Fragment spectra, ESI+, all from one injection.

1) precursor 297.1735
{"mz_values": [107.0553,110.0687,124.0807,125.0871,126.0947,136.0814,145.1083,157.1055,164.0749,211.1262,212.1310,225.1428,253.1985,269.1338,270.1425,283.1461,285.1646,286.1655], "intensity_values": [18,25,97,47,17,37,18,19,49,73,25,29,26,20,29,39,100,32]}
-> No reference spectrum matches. No formula scored well. Low-mass fragments fit 145.1083 C5H13N4O+. It comes off at 263 s.

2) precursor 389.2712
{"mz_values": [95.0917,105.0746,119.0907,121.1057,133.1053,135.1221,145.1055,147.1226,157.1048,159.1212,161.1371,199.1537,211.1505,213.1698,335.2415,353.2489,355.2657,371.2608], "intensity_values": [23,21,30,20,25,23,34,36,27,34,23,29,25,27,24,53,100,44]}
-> The ion is C24H37O4+. A better scan would help confirm this. Some main peaks are unassigned, so the spectrum may be mixed. It comes off at 288 s.

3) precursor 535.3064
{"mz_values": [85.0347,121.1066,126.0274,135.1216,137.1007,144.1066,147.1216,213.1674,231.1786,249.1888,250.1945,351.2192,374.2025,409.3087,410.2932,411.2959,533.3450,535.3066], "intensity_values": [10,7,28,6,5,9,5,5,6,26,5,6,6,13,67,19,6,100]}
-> Ion formula probably C25H47N2O8S+. It comes off at 277 s.
Candidates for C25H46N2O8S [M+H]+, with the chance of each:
  C[N+](C)(C)CC(CC(=O)[O-])OC(=O)CCCCCCCC=CCCCCCC(=O)NCCS(=O)(=O)O (in silico) (0.22)
  not listed (0.78)
Assigned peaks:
  m/z 147.1216 C8H19S+
  m/z 213.1674 C13H25S+
  m/z 231.1786 C13H27OS+
  m/z 249.1888 C13H29O2S+
  m/z 374.2025 C18H32NO5S+ (C7H15NO3 lost)

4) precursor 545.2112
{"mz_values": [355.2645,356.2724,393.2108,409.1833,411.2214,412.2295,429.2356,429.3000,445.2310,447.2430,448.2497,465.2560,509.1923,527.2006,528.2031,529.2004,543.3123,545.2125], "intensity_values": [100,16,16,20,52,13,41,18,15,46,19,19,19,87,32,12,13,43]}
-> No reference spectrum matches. Candidate ion formulas, none certain: C23H37N4O7S2+ 0.09. Neutral losses: H2O to 527.2006, 2 H2O to 509.1923, SO3 to 465.2560. It comes off at 284 s.

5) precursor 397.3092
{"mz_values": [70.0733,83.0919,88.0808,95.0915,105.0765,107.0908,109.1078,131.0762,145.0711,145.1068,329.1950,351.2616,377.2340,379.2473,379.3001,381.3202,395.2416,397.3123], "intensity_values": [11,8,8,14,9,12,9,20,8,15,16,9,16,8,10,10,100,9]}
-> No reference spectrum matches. No formula scored well. It comes off at 273 s.

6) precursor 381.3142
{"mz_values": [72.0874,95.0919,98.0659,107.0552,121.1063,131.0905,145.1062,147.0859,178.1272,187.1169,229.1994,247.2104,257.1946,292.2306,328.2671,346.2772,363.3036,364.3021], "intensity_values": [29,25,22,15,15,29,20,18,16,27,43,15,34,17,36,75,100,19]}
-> Ion formula probably C22H41N2O3+. A better scan would help confirm this. Some main peaks are unassigned, so the spectrum may be mixed. It comes off at 279 s.

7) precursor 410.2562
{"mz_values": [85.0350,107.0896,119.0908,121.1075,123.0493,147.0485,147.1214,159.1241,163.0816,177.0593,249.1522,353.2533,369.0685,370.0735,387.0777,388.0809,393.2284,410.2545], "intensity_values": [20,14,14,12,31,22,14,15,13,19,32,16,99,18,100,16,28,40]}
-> Ion formula probably C22H36NO6+. The call may need more than this one scan. Some main peaks are unassigned, so the spectrum may be mixed. It comes off at 260 s.

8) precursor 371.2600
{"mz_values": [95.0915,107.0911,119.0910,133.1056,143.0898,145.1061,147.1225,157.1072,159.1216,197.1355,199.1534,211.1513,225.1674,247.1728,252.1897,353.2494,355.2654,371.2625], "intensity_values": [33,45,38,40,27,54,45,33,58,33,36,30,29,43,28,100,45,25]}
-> The ion is C24H35O3+. Some main peaks are unassigned, so the spectrum may be mixed. It comes off at 267 s.

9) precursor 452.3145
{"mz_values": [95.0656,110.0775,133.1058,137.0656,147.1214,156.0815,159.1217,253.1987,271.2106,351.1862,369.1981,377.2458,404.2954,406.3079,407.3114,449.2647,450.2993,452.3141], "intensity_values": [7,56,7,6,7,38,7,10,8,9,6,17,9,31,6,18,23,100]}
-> The ion is C24H42N3O5+. A better scan would help confirm this. It comes off at 273 s.

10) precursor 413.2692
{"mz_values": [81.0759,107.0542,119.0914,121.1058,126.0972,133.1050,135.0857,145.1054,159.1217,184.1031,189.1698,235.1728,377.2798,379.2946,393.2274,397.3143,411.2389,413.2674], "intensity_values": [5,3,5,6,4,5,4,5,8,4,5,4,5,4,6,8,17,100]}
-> Ion formula probably C24H38NaO4+. A better scan would help confirm this. It comes off at 286 s.

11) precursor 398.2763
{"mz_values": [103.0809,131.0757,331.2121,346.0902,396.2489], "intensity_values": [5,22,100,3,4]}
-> C18H40NO8+; most likely C18H36O8 as [M+NH4]+. No structure assigned. Another ion of the same compound would help confirm this. It comes off at 266 s.
Assigned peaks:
  m/z 331.2121 C17H31O6+ (CH9NO2 lost)

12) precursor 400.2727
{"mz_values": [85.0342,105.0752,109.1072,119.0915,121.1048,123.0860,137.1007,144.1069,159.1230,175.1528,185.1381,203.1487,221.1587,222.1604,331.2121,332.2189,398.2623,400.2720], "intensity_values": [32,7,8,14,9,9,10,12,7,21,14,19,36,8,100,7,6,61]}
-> The ion is C21H38NO6+. It comes off at 281 s.

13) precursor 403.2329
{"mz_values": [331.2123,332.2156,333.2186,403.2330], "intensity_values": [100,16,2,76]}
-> C18H36NaO8+; most likely C18H36O8 as [M+Na]+. No structure assigned. It comes off at 266 s.
Candidates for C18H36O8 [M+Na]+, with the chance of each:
  CC(O)COC(C)COC(C)COC(C)COC(C)COCCC(=O)O (0.30)
  CCC(C)COCCOCCOCCOCCOCCOCCC(=O)O (0.12)
  CC(O)COC(C)COC(C)COC(C)COC(C)COC(C)C(=O)O (in silico) (0.03)
  not listed (0.55)

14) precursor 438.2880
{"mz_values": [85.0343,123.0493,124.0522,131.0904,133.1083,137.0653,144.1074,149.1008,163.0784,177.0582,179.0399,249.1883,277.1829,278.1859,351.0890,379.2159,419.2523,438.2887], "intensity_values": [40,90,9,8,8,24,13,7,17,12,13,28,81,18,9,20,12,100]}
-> Ion formula probably C24H40NO6+. A better scan would help confirm this. It comes off at 282 s.

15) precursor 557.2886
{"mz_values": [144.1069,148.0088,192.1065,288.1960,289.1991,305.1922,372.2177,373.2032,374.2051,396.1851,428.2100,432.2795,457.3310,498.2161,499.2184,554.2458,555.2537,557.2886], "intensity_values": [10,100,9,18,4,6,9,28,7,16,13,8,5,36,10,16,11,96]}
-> Ion formula probably C25H46N2NaO8S+. Another ion of the same compound would help confirm this. It comes off at 278 s.
Assigned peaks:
  m/z 192.1065 C8H18NO2S+
  m/z 396.1851 C18H31NNaO5S+ (C7H15NO3 lost)
  m/z 498.2161 C22H37NNaO8S+ (C3H9N lost)
  m/z 557.2886 C25H46N2NaO8S+ precursor

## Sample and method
Organism or sample type: Mus musculus
Acquired on: impact
Preparation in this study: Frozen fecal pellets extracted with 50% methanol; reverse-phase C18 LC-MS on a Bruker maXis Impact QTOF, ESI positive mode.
Sample metadata: health: Chagas disease (infected); latitude and longitude as deposited: 32.84 N, 117.26 W; extract: 50% methanol; treatment: Trypanosoma cruzi infection (CL+Luc); material: feces; method: LC-MS C18 positive ESI, maXis Impact; time: day 21 post-infection; infection phase: post
